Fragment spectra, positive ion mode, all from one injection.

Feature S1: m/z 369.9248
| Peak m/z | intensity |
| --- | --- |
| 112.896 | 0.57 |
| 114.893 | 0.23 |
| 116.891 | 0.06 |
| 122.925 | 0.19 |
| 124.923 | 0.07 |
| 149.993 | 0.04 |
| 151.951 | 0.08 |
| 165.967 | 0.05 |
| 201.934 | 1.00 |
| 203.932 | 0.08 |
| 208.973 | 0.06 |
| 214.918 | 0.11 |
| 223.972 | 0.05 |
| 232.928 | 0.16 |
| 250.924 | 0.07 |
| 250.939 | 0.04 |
Reads as inorganic or metal-containing ion. It comes off at 0.2 min.

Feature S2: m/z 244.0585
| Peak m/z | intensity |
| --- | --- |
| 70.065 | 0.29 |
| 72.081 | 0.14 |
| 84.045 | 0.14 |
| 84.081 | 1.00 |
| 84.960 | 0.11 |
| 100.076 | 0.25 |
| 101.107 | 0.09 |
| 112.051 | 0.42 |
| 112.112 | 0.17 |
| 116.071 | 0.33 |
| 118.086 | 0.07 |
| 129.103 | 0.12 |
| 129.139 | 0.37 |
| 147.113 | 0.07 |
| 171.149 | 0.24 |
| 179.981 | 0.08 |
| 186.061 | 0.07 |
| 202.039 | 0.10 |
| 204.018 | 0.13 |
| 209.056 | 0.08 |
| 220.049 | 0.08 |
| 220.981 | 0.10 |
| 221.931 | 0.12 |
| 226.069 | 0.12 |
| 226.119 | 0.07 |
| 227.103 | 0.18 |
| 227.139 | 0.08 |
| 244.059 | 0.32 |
By mass alone: 118.086 C5H12NO2+, 116.071 C5H10NO2+, 112.051 C4H6N3O+, 100.076 C5H10NO+, 84.081 C5H10N+, 84.045 C4H6NO+, 72.081 C4H10N+, 70.065 C4H8N+. Possible markers: 84.081 (lysine or pipecolate immonium), 70.065 (proline immonium). No confident formula. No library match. It comes off at 0.3 min.

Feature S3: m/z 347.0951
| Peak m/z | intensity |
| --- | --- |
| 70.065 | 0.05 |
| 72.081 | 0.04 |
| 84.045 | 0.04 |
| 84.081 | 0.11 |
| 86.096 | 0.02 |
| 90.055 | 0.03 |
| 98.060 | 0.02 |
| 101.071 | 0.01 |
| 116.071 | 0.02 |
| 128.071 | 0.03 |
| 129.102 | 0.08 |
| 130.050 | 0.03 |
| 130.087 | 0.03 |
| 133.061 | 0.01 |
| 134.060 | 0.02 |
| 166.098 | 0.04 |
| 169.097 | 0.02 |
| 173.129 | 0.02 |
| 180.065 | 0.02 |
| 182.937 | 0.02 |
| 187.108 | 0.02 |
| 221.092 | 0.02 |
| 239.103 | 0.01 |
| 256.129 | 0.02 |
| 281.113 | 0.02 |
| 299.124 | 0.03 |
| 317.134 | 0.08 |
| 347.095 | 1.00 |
By mass alone: 169.097 C8H13N2O2+, 166.098 C8H12N3O+, 130.087 C6H12NO2+, 130.050 C5H8NO3+, 129.102 C6H13N2O+, 128.071 C6H10NO2+, 116.071 C5H10NO2+, 101.071 C4H9N2O+, 98.060 C5H8NO+, 90.055 C3H8NO2+, 86.096 C5H12N+, 84.081 C5H10N+, 84.045 C4H6NO+, 72.081 C4H10N+, 70.065 C4H8N+. Possible markers: 86.096 (leucine or isoleucine immonium), 84.081 (lysine or pipecolate immonium), 84.045 (glutamate or glutamine fragment). No confident formula. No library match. It comes off at 0.3 min.

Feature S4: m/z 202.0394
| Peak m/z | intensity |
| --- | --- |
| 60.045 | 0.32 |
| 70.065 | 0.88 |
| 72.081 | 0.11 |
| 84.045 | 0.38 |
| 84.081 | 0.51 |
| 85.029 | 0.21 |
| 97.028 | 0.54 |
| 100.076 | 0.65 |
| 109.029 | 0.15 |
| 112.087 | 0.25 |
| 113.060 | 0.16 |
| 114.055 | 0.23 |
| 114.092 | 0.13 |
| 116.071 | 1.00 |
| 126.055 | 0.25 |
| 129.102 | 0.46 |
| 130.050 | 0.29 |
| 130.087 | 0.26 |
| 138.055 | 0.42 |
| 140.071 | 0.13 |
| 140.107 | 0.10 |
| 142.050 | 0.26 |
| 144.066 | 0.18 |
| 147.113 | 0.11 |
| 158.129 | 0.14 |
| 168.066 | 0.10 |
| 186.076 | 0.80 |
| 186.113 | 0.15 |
By mass alone: 142.050 C6H8NO3+, 140.071 C7H10NO2+, 138.055 C7H8NO2+, 130.050 C5H8NO3+, 126.055 C6H8NO2+, 114.055 C5H8NO2+, 113.060 C6H9O2+, 109.029 C6H5O2+, 97.028 C5H5O2+, 85.029 C4H5O2+, 84.045 C4H6NO+, 70.065 C4H8N+, 60.045 C2H6NO+. Possible markers: 84.045 (glutamate or glutamine fragment), 70.065 (proline immonium). No confident formula. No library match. It comes off at 0.3 min.

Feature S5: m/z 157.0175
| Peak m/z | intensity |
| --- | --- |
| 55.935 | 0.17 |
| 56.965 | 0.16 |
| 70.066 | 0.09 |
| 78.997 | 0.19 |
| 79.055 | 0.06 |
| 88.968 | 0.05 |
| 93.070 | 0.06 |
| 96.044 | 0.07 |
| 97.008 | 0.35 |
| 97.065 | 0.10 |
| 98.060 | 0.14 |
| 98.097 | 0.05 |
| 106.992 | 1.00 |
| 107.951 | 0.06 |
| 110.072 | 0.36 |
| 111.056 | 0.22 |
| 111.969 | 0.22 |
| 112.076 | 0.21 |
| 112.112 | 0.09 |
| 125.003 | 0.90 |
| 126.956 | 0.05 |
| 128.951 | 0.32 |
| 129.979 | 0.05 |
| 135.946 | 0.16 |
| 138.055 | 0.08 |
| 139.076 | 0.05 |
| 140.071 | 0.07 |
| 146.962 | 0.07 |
By mass alone: 96.044 C5H6NO+. No confident formula. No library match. It comes off at 0.5 min.

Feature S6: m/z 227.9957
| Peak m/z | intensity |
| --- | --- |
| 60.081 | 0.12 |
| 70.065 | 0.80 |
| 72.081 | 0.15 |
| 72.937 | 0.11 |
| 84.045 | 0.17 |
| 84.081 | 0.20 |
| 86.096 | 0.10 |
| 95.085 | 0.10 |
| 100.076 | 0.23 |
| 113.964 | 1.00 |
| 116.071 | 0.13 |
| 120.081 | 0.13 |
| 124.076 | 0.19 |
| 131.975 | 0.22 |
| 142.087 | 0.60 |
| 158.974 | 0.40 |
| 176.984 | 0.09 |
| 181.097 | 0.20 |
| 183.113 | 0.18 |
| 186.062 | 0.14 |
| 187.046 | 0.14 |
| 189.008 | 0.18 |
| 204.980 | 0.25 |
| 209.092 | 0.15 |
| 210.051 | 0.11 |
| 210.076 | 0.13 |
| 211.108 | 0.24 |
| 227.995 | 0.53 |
No confident formula. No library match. It comes off at 0.5 min.

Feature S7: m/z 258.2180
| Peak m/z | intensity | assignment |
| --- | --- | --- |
| 83.061 | 0.06 | C4H7N2+ |
| 84.045 | 0.07 | C4H6NO+ |
| 86.060 | 0.03 |  |
| 86.097 | 0.12 | C5H12N+ |
| 100.076 | 0.45 | C5H10NO+ |
| 114.092 | 0.05 | C6H12NO+ |
| 128.107 | 0.91 | C7H14NO+ |
| 129.066 | 0.04 | C5H9N2O2+ |
| 129.111 | 0.07 |  |
| 132.102 | 0.05 | C6H14NO2+ |
| 142.123 | 0.05 | C8H16NO+ |
| 143.118 | 0.05 | C7H15N2O+ |
| 196.145 | 0.03 |  |
| 197.129 | 0.13 |  |
| 241.191 | 0.04 | C13H25N2O2+ |
| 242.066 | 0.04 |  |
| 242.150 | 0.19 |  |
| 243.134 | 0.07 |  |
| 258.218 | 1.00 | C13H28N3O2+ precursor |
Ion C13H28N3O2+, likely [M+H]+ of C13H27N3O2; structure open. It comes off at 0.5 min.
Candidates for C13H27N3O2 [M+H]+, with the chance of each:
- CCCC(=O)NCCCCNCCCNC(C)=O (in silico) 12%
- CCCC(=O)NCCCNCCCCNC(C)=O (in silico) 5%
- not listed 83%

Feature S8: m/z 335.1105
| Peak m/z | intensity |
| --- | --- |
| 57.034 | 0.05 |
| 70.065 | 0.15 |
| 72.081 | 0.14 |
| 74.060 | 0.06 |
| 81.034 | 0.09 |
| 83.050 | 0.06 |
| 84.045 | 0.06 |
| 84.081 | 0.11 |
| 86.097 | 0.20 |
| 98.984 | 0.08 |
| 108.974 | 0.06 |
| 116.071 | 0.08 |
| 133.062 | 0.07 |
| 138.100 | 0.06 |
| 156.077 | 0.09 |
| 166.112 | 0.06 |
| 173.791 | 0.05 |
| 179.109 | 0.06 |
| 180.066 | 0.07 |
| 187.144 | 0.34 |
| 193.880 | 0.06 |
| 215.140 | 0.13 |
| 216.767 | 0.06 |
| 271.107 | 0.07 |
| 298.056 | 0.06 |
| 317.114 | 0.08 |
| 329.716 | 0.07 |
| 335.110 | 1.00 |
By mass alone: 156.077 C6H10N3O2+, 116.071 C5H10NO2+, 86.097 C5H12N+, 84.081 C5H10N+, 84.045 C4H6NO+, 83.050 C5H7O+, 81.034 C5H5O+, 74.060 C3H8NO+, 72.081 C4H10N+, 70.065 C4H8N+, 57.034 C3H5O+. Possible markers: 86.097 (leucine or isoleucine immonium), 84.081 (lysine or pipecolate immonium), 84.045 (glutamate or glutamine fragment). No confident formula. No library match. It comes off at 0.6 min.

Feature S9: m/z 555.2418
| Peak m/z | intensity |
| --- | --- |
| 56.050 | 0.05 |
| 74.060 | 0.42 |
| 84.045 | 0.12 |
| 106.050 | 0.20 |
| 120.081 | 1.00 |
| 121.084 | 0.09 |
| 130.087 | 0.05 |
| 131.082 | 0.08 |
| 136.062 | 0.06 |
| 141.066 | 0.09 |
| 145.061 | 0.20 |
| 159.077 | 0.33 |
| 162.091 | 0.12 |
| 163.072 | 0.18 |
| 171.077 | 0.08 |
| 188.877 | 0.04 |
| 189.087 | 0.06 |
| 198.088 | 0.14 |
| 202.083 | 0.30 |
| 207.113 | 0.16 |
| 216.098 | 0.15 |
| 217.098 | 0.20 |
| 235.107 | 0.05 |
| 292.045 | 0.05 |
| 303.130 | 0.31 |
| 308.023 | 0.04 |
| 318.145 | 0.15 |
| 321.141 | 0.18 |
By mass alone: 171.077 C7H11N2O3+, 159.077 C6H11N2O3+, 145.061 C5H9N2O3+, 141.066 C6H9N2O2+, 136.062 C5H6N5+, 131.082 C5H11N2O2+, 120.081 C8H10N+, 106.050 C3H8NO3+, 84.045 C4H6NO+, 74.060 C3H8NO+. Possible markers: 120.081 (phenylalanine immonium). No confident formula. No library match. It comes off at 0.7 min.

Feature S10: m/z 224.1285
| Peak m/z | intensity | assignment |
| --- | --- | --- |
| 121.029 | 0.07 | C7H5O2+ |
| 165.055 | 1.00 | C9H9O3+ |
| 166.058 | 0.11 |  |
| 224.128 | 0.10 | C12H18NO3+ precursor |
Ion C12H18NO3+, likely [M]+ of C12H18NO3; structure open. Likely class: Benzene and substituted derivatives. It comes off at 0.7 min.
Candidates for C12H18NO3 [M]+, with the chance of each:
- 4-Hydroxybenzoylcholine, C[N+](C)(C)CCOC(=O)c1ccc(O)cc1 32%
- not listed 68%

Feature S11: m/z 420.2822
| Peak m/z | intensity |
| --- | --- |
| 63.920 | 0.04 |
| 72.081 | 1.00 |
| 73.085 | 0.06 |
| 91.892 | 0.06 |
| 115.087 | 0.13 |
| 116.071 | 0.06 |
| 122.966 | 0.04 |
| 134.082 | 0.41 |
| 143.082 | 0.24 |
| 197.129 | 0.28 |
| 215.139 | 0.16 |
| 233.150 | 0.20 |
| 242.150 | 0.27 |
Formula candidates: C18H38N5O6+, score 0.68. Top candidate: [M+H]+ of C18H37N5O6. Under C18H38N5O6+: fragment formulas: 242.150 C11H20N3O3+, 233.150 C10H21N2O4+, 215.139 C10H19N2O3+, 197.129 C10H17N2O2+, 143.082 C6H11N2O2+, 134.082 C5H12NO3+, 116.071 C5H10NO2+, 115.087 C5H11N2O+, 72.081 C4H10N+. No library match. It comes off at 0.9 min.

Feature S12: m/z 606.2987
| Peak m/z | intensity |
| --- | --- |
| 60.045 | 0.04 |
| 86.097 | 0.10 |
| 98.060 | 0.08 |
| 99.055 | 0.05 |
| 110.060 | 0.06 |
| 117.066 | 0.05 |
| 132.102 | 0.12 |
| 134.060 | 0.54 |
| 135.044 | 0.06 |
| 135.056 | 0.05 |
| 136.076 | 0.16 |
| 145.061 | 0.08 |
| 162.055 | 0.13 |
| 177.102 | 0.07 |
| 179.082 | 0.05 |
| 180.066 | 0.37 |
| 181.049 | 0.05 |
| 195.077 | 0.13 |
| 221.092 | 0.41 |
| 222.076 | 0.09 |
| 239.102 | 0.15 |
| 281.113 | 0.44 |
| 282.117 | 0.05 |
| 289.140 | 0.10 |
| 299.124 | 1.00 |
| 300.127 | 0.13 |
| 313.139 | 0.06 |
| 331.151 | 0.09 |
By mass alone: 145.061 C5H9N2O3+, 136.076 C8H10NO+, 132.102 C6H14NO2+, 110.060 C6H8NO+, 98.060 C5H8NO+, 86.097 C5H12N+. Possible markers: 136.076 (tyrosine immonium). Formula candidates: C25H44N5O12+, score 0.13. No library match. It comes off at 1.2 min.

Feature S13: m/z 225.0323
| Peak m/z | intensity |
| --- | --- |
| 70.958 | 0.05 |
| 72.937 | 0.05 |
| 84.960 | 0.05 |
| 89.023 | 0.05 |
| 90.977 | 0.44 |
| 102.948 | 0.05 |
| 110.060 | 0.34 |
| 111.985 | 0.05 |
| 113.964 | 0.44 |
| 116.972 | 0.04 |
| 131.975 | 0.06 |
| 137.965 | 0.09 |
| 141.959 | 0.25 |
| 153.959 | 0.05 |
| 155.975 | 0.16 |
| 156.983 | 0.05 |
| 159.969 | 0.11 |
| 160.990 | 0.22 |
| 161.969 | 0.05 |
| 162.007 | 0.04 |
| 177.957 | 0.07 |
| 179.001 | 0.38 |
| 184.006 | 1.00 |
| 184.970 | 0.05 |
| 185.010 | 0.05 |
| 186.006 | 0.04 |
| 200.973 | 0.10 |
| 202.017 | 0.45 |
Reads as iron adduct ion (FeC8H13N2O2+). It comes off at 1.2 min.

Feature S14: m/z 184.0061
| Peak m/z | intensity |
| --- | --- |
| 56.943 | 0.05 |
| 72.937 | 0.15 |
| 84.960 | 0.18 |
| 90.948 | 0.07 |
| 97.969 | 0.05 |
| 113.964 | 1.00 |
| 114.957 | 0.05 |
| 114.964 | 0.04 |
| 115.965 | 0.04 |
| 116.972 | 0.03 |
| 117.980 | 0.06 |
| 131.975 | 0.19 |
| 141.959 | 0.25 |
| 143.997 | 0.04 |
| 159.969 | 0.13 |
Reads as inorganic or metal-containing ion. It comes off at 1.2 min.

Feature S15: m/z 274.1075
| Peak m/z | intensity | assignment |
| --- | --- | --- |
| 58.956 | 0.02 |  |
| 89.882 | 0.03 |  |
| 90.977 | 0.05 |  |
| 91.892 | 0.04 |  |
| 98.914 | 0.03 |  |
| 121.029 | 0.03 | C7H5O2+ |
| 123.044 | 0.13 | C7H7O2+ |
| 130.109 | 0.03 |  |
| 134.060 | 0.17 | C8H8NO+ |
| 140.043 | 0.03 |  |
| 152.071 | 0.13 | C8H10NO2+ |
| 186.924 | 0.03 |  |
| 202.087 | 0.05 | C12H12NO2+ |
| 214.918 | 0.04 |  |
| 220.004 | 0.03 |  |
| 232.929 | 0.07 |  |
| 238.087 | 0.03 | C15H12NO2+ |
| 246.112 | 0.03 | C14H16NO3+ |
| 250.940 | 0.04 |  |
| 256.097 | 0.09 | C15H14NO3+ |
| 274.107 | 1.00 | C15H16NO4+ precursor |
Ion C15H16NO4+, likely [M+H]+ of C15H15NO4; structure open. It comes off at 1.4 min.
Candidates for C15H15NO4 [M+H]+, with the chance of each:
- Zelandopam, Oc1ccc(C2CNCc3c2ccc(O)c3O)cc1O 32%
- COC(=O)c1ccc(NCc2cc(O)ccc2O)cc1 4%
- methyl 4-[(3,4-dihydroxyphenyl)methylamino]benzoate, COC(=O)c1ccc(NCc2ccc(O)c(O)c2)cc1 4%
- not listed 60%

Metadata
Organism: Homo sapiens
Acquired on: Q Exactive
Study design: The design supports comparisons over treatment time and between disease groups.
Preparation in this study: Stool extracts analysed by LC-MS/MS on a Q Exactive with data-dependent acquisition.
This injection: clinical group: Crohn's disease; time: week 4; material: feces
Study: Untargeted Metabolomics Samples UCSD
